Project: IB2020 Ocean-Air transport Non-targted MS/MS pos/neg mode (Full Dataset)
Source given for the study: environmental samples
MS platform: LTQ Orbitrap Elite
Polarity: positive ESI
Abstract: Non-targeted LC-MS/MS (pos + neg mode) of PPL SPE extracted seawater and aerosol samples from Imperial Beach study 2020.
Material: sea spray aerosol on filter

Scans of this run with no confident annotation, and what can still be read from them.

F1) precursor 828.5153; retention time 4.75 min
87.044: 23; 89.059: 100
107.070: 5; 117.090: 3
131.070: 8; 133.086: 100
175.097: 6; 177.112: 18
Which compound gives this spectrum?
Peaks explained: 177.112 C8H17O4+, 133.086 C6H13O3+, 89.059 C4H9O2+, 87.044 C4H7O2+. [M+NH4]+ of C36H74O19; best candidate, uncertain: OCCOCCOCCOCCOCCOCCOCCOCCOCCOCCOCCOCCOCCOCCOCCOCCOCCOCCO. Class: Organooxygen compounds. Confidence 0.70.
Structure candidates for C36H74O19 [M+NH4]+, most likely first: OCCOCCOCCOCCOCCOCCOCCOCCOCCOCCOCCOCCOCCOCCOCCOCCOCCOCCO: 0.70; not listed: 0.30

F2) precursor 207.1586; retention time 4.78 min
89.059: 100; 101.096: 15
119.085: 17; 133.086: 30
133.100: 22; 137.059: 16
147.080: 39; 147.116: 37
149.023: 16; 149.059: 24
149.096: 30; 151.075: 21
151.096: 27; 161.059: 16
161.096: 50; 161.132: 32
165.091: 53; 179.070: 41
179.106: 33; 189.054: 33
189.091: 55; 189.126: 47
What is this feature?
Composition C10H23O4+; not identified further. This scan alone may not settle the call.

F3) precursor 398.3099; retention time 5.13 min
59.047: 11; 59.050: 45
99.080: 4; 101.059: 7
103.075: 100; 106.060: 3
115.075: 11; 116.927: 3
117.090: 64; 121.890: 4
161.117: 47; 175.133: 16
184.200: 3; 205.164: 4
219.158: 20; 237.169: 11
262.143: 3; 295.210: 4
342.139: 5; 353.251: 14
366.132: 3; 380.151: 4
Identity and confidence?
Fragments: 117.090 C6H13O2+, 103.075 C5H11O2+. Ion C19H44NO7+, likely [M+NH4]+ of C19H40O7; structure open. Class: Organooxygen compounds. Confidence 0.83.

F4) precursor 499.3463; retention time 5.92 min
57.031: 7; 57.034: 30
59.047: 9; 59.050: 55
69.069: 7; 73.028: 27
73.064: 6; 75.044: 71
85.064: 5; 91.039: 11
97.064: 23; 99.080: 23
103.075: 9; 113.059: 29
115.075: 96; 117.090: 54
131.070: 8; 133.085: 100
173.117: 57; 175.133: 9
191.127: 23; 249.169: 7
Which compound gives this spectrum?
Assigned ions: 133.085 C6H13O3+, 115.075 C6H11O2+, 75.044 C3H7O2+. Ion C24H51O10+, likely [M+H]+ of C24H50O10; structure open. Confidence 0.89.

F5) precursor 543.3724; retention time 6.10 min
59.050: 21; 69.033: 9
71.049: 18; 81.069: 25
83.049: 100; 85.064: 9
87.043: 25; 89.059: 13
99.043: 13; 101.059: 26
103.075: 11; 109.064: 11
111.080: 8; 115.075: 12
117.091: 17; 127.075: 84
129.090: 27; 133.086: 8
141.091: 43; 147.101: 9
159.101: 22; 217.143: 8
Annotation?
Best ion formula, uncertain: C26H55O11+. Confidence 0.76.

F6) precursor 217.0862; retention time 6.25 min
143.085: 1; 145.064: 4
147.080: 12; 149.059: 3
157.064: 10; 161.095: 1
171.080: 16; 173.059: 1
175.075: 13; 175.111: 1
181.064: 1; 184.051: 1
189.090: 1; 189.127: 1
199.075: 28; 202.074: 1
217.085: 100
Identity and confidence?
Assigned ions: 199.075 C13H11O2+, 175.075 C11H11O2+, 171.080 C12H11O+, 147.080 C10H11O+. Ion C13H13O3+, likely [M+H]+ of C13H12O3; structure open. Confidence 0.86.

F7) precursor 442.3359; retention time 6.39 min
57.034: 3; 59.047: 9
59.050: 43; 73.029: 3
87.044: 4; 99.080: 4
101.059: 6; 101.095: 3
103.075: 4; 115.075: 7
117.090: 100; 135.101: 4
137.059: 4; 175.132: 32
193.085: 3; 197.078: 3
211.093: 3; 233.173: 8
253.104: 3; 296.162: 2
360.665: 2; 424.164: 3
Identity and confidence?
Fragments: 233.173 C12H25O4+, 175.132 C9H19O3+, 117.090 C6H13O2+, 115.075 C6H11O2+, 101.059 C5H9O2+, 59.050 C3H7O+. Likely PPG (7), CC(O)COC(C)COC(C)COC(C)COC(C)COC(C)COC(C)CO or a close isomer (C21H44O8, [M+NH4]+). Class: Organooxygen compounds. Confidence 0.90.
Structure candidates for C21H44O8 [M+NH4]+, most likely first: PPG (7), CC(O)COC(C)COC(C)COC(C)COC(C)COC(C)COC(C)CO: 0.50; CC(O)COCC(C)OCC(C)OCC(C)OCC(C)OCC(C)OCC(C)O: 0.06; not listed: 0.44

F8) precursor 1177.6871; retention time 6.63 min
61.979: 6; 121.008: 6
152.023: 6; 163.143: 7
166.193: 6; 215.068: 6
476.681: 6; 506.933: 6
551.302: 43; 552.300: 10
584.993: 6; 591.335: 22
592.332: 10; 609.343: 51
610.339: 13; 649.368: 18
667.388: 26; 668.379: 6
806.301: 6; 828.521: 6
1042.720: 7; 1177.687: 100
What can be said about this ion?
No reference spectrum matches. Formula: undetermined. Small ions: 163.143 C7H19N2O2+.

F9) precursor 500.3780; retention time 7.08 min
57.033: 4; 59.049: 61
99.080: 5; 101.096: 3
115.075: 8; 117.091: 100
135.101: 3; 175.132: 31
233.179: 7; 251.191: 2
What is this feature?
Peaks explained: 175.132 C9H19O3+, 117.091 C6H13O2+, 115.075 C6H11O2+, 59.049 C3H7O+. [M+NH4]+ of C24H50O9, probably PPG (8), CC(O)COC(C)COC(C)COC(C)COC(C)COC(C)COC(C)COC(C)CO. Class: Organooxygen compounds. Confidence 0.71.
Structure candidates for C24H50O9 [M+NH4]+, most likely first: PPG (8), CC(O)COC(C)COC(C)COC(C)COC(C)COC(C)COC(C)COC(C)CO: 0.71; CC(O)COC(C)COC(C)COC(C)COCC(C)OCC(C)OCC(C)OCC(C)O: 0.06; not listed: 0.23

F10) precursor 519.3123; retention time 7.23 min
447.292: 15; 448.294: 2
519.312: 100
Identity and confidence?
Ion C24H48NaO10+, likely [M+Na]+ of C24H48O10; structure open. Class: Carboxylic acids and derivatives. Confidence 0.85.
Structure candidates for C24H48O10 [M+Na]+, most likely first: CC(O)COC(C)COC(C)COC(C)COC(C)COC(C)COC(C)COCCC(=O)O: 0.22; CC(O)COC(C)COC(C)COC(C)COC(C)COC(C)COC(C)COC(C)C(=O)O (in silico): 0.04; CCCCCCCOCCOCCOCCOCCOCCOCCOCCOCCC(=O)O: 0.03; CC(CO)OCC(C)OCC(C)OCC(C)OCC(C)OCC(C)OCC(C)OCCC(=O)O (in silico): 0.03; not listed: 0.68

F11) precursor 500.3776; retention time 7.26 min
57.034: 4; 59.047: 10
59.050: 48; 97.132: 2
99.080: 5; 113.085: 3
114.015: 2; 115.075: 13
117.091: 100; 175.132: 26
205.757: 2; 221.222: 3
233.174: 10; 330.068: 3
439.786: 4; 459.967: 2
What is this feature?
Assigned ions: 233.174 C12H25O4+, 175.132 C9H19O3+, 117.091 C6H13O2+, 115.075 C6H11O2+, 99.080 C6H11O+, 59.050 C3H7O+. [M+NH4]+ of C24H50O9, probably PPG (8), CC(O)COC(C)COC(C)COC(C)COC(C)COC(C)COC(C)COC(C)CO. Class: Organooxygen compounds. Confidence 0.85.
Structure candidates for C24H50O9 [M+NH4]+, most likely first: PPG (8), CC(O)COC(C)COC(C)COC(C)COC(C)COC(C)COC(C)COC(C)CO: 0.85; not listed: 0.15

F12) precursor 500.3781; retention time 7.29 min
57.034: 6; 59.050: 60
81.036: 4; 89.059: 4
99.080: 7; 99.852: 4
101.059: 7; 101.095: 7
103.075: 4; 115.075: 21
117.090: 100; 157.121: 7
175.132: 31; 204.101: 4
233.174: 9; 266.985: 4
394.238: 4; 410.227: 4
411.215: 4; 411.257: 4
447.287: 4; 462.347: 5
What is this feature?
[M+NH4]+ of C24H50O9, probably PPG (8), CC(O)COC(C)COC(C)COC(C)COC(C)COC(C)COC(C)COC(C)CO. Class: Organooxygen compounds. Confidence 0.84.
Structure candidates for C24H50O9 [M+NH4]+, most likely first: PPG (8), CC(O)COC(C)COC(C)COC(C)COC(C)COC(C)COC(C)COC(C)CO: 0.84; not listed: 0.16

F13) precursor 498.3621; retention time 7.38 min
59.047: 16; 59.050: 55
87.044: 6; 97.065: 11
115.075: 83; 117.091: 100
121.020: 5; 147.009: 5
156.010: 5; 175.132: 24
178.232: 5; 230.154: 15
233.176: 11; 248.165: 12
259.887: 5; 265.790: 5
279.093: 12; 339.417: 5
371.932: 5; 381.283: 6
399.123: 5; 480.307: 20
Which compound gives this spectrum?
Peaks explained: 248.165 C15H22NO2+, 230.154 C15H20NO+, 175.132 C9H19O3+, 117.091 C6H13O2+, 115.075 C6H11O2+, 59.050 C3H7O+. Ion C24H52NO9+, likely [M+NH4]+ of C24H48O9; structure open. Confidence 0.83.

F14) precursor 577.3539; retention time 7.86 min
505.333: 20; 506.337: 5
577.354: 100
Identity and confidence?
[M+Na]+ of C27H54O11; best candidate, uncertain: CCCCCCCCOCCOCCOCCOCCOCCOCCOCCOCCOCCC(=O)O. Class: Carboxylic acids and derivatives. Confidence 0.51.
Structure candidates for C27H54O11 [M+Na]+, most likely first: CCCCCCCCOCCOCCOCCOCCOCCOCCOCCOCCOCCC(=O)O: 0.51; not listed: 0.49

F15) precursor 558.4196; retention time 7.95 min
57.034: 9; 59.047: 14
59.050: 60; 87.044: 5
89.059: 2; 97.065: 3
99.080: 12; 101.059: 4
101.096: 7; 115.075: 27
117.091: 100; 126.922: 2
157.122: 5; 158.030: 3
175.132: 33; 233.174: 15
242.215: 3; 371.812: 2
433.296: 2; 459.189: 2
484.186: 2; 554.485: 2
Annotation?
Main product ions: 233.174 C12H25O4+, 175.132 C9H19O3+, 117.091 C6H13O2+, 115.075 C6H11O2+, 99.080 C6H11O+, 59.050 C3H7O+. [M+NH4]+ of C27H56O10; best candidate, uncertain: PPG (9), CC(O)COC(C)COC(C)COC(C)COC(C)COC(C)COC(C)COC(C)COC(C)CO. Class: Organooxygen compounds. Confidence 0.69.
Structure candidates for C27H56O10 [M+NH4]+, most likely first: PPG (9), CC(O)COC(C)COC(C)COC(C)COC(C)COC(C)COC(C)COC(C)COC(C)CO: 0.69; not listed: 0.31
